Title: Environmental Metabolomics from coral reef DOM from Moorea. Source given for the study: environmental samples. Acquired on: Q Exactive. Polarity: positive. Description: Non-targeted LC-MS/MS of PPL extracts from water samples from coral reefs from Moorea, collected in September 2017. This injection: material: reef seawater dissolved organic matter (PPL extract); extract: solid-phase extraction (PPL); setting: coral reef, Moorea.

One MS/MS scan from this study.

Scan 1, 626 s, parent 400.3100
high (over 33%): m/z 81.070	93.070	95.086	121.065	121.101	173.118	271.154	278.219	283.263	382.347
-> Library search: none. No formula scored well. Fragments with one fitting formula: 173.118 C9H17O3+, 121.101 C9H13+, 121.065 C8H9O+, 95.086 C7H11+, 93.070 C7H9+, 81.070 C6H9+.
